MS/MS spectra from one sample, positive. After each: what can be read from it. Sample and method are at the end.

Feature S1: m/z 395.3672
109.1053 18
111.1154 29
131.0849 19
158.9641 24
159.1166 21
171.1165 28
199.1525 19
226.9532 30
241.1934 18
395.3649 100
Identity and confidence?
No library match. Formula: undetermined. By mass alone: 171.1165 C13H15+, 159.1166 C12H15+, 131.0849 C10H11+. RT = 9.8 min

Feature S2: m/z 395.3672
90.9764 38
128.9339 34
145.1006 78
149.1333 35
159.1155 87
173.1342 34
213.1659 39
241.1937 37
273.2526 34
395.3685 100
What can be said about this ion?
Best ion formula, uncertain: C29H47+. Some main peaks are unassigned, so the spectrum may be mixed. RT = 9.8 min

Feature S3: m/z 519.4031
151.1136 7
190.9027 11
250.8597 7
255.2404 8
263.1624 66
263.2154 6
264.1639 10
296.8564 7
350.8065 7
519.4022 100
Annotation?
Best ion formula, uncertain: C32H55O5+. RT = 9.7 min.
Peak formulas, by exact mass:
- 519.4022 = precursor
- 263.1624 = C16H23O3+

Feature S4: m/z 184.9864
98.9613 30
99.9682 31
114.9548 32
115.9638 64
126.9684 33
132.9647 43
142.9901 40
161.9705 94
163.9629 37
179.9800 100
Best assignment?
Reads as inorganic or metal-containing ion. This scan alone may not settle the call. RT = 9.9 min

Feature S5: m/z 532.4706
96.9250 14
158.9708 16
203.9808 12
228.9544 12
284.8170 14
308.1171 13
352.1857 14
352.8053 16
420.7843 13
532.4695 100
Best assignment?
Best ion formula, uncertain: C32H63NNaO3+. Another ion of the same compound would help confirm this. Some main peaks are unassigned, so the spectrum may be mixed. RT = 9.8 min

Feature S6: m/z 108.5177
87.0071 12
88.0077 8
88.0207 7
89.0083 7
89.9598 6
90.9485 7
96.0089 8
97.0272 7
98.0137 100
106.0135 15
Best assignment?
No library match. Formula: undetermined. RT = 10.0 min

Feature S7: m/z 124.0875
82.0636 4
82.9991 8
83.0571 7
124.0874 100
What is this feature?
Best ion formula, uncertain: C6H10N3+. This scan alone may not settle the call. RT = 9.8 min

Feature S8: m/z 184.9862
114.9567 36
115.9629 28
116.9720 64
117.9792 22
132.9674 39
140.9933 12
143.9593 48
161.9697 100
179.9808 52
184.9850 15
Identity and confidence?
Reads as inorganic or metal-containing ion. RT = 10.0 min

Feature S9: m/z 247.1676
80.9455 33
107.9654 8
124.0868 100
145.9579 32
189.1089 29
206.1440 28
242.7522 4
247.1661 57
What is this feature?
The ion is C12H19N6+. This scan alone may not settle the call. RT = 9.9 min

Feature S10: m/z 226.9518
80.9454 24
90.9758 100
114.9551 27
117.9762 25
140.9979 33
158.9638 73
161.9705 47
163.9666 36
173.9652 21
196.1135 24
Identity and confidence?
Reads as inorganic or metal-containing ion. This scan alone may not settle the call. RT = 9.8 min

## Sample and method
Species named by the depositors: Homo sapiens
Acquired on: maXis
Preparation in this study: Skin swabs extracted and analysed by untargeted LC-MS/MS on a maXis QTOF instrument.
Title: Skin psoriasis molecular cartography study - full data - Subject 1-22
Tags: Skin, Psoriasis
